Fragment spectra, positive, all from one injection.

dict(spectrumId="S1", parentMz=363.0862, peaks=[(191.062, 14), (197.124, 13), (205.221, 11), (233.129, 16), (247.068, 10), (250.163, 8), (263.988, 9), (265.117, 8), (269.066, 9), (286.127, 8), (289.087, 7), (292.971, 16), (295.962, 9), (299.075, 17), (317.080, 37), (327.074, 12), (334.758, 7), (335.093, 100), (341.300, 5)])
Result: Ion formula probably C21H15O6+. Observed at 1.4 min.
Annotated peaks: 335.093: C20H15O5+ (loss of CO); 317.080: C20H13O4+ (loss of CH2O2); 289.087: C19H13O3+ (loss of C2H2O3)

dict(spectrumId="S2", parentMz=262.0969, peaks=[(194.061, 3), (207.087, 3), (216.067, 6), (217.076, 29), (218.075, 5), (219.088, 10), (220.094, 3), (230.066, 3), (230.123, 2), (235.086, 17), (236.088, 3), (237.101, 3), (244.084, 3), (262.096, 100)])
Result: [M+H]+ of C16H11N3O; best candidate, uncertain: 10H-indolo[3,2-b]quinoline-11-carboxamide, NC(=O)c1c2ccccc2nc2c1[nH]c1ccccc12. This scan alone may not settle the call. Observed at 3.0 min.
Annotated peaks: 262.096: precursor; 235.086: C15H11N2O+ (loss of HCN); 217.076: C15H9N2+ (loss of CH3NO); 216.067: C15H8N2+•
Ranked candidates for C16H11N3O [M+H]+: 10H-indolo[3,2-b]quinoline-11-carboxamide, NC(=O)c1c2ccccc2nc2c1[nH]c1ccccc12 0.58; something else 0.42

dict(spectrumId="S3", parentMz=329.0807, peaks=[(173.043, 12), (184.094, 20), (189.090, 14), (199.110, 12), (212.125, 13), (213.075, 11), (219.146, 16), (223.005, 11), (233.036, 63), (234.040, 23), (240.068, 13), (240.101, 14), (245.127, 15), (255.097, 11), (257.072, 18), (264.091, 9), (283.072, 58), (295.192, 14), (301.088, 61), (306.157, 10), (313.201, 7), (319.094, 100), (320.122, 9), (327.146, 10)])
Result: Ion formula probably C21H13O4+. This ion alone may not settle the call. Some main peaks are unassigned, so the spectrum may be mixed. Observed at 3.1 min.

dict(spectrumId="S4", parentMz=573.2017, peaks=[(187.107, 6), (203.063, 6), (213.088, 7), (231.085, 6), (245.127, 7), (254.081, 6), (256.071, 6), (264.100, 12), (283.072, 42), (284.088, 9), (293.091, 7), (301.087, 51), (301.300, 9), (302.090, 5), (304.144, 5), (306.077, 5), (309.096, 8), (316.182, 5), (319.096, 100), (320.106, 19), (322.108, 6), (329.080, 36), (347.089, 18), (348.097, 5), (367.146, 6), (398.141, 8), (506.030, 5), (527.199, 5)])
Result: No formula scored well. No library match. Observed at 3.2 min.

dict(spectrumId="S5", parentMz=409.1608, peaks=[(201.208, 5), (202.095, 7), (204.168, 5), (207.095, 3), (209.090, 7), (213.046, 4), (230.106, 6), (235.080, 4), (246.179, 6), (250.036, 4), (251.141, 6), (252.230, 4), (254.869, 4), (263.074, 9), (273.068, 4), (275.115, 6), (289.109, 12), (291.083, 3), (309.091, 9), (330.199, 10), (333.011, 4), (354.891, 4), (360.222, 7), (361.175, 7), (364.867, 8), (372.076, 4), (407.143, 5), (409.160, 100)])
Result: Ion formula probably C22H26NaO6+. This ion alone may not settle the call. Observed at 5.1 min.

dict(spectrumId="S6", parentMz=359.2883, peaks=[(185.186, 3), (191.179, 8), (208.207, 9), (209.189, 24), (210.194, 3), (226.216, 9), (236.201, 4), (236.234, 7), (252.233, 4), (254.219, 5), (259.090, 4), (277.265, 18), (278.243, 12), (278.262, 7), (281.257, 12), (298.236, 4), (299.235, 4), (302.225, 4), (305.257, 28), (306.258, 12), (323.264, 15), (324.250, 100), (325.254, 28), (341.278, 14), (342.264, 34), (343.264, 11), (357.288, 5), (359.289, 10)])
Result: Ion formula probably C19H39N2O4+. This scan alone may not settle the call. Observed at 5.2 min.

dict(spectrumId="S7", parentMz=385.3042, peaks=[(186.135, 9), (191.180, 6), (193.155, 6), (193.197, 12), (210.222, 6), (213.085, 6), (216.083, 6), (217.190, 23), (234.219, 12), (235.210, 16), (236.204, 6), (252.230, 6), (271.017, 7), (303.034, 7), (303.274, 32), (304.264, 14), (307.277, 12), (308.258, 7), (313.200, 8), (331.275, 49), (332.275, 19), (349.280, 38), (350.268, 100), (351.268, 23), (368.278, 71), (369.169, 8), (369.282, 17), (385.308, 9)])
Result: Ion formula probably C21H41N2O4+. This scan alone may not settle the call. Observed at 5.4 min.
Annotated peaks: 385.308: precursor; 368.278: C21H38NO4+ (loss of NH3); 350.268: C21H36NO3+ (loss of H2O + NH3); 331.275: C21H35N2O+ (loss of 3 H2O); 308.258: C19H34NO2+ (loss of C2H7NO2); 304.264: C20H34NO+ (loss of CH7NO3); 217.190: C11H25N2O2+; 210.222: C14H28N+; 193.155: C8H21N2O3+; 191.180: C14H23+

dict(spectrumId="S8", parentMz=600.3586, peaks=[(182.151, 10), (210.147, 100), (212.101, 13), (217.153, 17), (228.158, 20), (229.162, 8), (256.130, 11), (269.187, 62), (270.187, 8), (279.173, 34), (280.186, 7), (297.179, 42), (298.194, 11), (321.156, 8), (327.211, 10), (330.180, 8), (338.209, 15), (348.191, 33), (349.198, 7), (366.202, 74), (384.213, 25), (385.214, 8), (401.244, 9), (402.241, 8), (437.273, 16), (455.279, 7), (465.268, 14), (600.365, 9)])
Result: Ion C28H50N5O9+, likely [M+H]+ of C28H49N5O9; structure open. Observed at 5.5 min.
Annotated peaks: 600.365: precursor; 384.213: C18H30N3O6+; 366.202: C18H28N3O5+; 349.198: C15H29N2O7+; 348.191: C18H26N3O4+; 338.209: C19H30O5+•; 330.180: C18H24N3O3+; 327.211: C25H27+; 321.156: C15H21N4O4+; 280.186: C11H26N3O5+; 279.173: C20H23O+; 269.187: C14H25N2O3+; 256.130: C13H20O5+•; 210.147: C10H18N4O+•
Ranked candidates for C28H49N5O9 [M+H]+: Stephensiolide A, CCCCCCCC(=O)NC1C(=O)NC(CO)C(=O)NC(CO)C(=O)NC(C(C)C)C(=O)NC(C(C)C)C(=O)OC1C 0.39; something else 0.61

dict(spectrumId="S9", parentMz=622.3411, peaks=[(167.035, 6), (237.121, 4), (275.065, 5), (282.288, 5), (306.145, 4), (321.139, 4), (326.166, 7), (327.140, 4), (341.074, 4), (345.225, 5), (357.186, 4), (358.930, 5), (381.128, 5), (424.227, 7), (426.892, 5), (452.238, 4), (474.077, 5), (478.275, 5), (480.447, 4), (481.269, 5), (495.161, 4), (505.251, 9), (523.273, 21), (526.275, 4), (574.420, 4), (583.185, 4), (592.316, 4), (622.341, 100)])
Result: Ion C28H49N5NaO9+, likely [M+Na]+ of C28H49N5O9; structure open. This ion alone may not settle the call. Observed at 5.5 min.
Annotated peaks: 622.341: precursor; 505.251: C24H38N2NaO8+; 275.065: C13H11N2O5+; 237.121: C10H18N2NaO3+

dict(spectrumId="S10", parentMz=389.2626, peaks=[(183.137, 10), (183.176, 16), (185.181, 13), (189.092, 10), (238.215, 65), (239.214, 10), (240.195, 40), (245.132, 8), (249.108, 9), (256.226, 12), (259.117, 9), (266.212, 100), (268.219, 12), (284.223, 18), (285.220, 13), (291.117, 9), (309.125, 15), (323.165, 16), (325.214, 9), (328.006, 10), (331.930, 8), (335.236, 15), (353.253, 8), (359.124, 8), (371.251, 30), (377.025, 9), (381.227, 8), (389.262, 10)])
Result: Mass differences fit H2O to 371.251. Formula candidates: C19H37N2O6+, score 0.49. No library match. Observed at 5.6 min.

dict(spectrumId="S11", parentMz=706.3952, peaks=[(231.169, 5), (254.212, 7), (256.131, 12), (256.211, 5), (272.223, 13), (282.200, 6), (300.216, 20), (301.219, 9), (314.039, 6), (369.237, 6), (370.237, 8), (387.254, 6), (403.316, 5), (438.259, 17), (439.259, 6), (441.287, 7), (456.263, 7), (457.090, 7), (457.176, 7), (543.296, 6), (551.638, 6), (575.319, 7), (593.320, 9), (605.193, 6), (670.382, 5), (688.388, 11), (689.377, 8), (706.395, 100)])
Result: Ion formula probably C42H52N5O5+. Observed at 5.7 min.
Annotated peaks: 706.395: precursor; 688.388: C42H50N5O4+ (loss of H2O); 575.319: C40H39N4+; 543.296: C32H39N4O4+; 457.176: C27H25N2O5+; 456.263: C29H34N3O2+; 441.287: C25H37N4O3+; 370.237: C23H32NO3+; 369.237: C19H33N2O5+; 300.216: C16H30NO4+; 272.223: C15H30NO3+; 254.212: C15H28NO2+; 231.169: C11H23N2O3+

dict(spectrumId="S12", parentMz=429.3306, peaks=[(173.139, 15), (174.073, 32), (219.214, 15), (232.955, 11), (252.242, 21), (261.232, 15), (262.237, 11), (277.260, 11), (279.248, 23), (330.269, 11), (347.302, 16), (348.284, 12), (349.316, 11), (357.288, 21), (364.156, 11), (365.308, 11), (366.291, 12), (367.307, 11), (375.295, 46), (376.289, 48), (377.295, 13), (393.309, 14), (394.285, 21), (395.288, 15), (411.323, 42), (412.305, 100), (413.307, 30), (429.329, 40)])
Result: Ion formula probably C23H45N2O5+. This scan alone may not settle the call. Observed at 5.8 min.

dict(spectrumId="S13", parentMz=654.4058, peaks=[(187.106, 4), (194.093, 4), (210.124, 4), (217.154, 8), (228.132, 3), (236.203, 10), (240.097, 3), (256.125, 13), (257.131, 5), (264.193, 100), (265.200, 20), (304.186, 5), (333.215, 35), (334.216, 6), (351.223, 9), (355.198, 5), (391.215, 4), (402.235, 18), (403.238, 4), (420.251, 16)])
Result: [M+H]+ of C32H55N5O9; a weak lead is Stephensiolide E, CCCCCCC=CCCCC(=O)NC1C(=O)NC(CO)C(=O)NC(CO)C(=O)NC(C(C)C)C(=O)NC(C(C)C)C(=O)OC1C or something close to it. Likely class: Peptidomimetics. Observed at 5.9 min.
Annotated peaks: 402.235: C17H32N5O6+; 355.198: C16H27N4O5+; 351.223: C14H31N4O6+; 304.186: C13H26N3O5+; 265.200: C13H29O5+; 256.125: C6H18N5O6+; 217.154: C10H21N2O3+
Ranked candidates for C32H55N5O9 [M+H]+: Stephensiolide E, CCCCCCC=CCCCC(=O)NC1C(=O)NC(CO)C(=O)NC(CO)C(=O)NC(C(C)C)C(=O)NC(C(C)C)C(=O)OC1C 0.35; something else 0.65

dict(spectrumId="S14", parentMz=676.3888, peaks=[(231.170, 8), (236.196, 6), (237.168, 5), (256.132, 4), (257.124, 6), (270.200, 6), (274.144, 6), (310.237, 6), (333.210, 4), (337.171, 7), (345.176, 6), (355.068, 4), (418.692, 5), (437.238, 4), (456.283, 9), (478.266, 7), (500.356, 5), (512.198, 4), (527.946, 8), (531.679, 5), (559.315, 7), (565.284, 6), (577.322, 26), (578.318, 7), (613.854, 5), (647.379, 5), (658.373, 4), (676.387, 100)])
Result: Ion C32H55N5NaO9+, likely [M+Na]+ of C32H55N5O9; structure open. This ion alone may not settle the call. Observed at 5.9 min.
Annotated peaks: 676.387: precursor; 500.356: C26H47N5NaO3+; 345.176: C14H25N4O6+; 333.210: C12H30N4NaO5+; 310.237: C18H32NO3+; 274.144: C16H20NO3+; 257.124: C10H17N4O4+; 256.132: C16H18NO2+; 236.196: C10H26N3O3+; 231.170: C11H23N2O3+

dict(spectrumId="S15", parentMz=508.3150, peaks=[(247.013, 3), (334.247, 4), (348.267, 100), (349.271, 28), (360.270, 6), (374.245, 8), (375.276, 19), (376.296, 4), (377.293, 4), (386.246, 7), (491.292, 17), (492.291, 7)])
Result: Formula candidates: C30H42N3O4+, score 0.36. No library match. Observed at 6.0 min.

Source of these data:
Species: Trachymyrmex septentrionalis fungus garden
Instrument: maXis
Extract: dichloromethane/methanol
Method: C18 reversed phase, ESI, maXis Q-TOF
Material: fungus garden
Project: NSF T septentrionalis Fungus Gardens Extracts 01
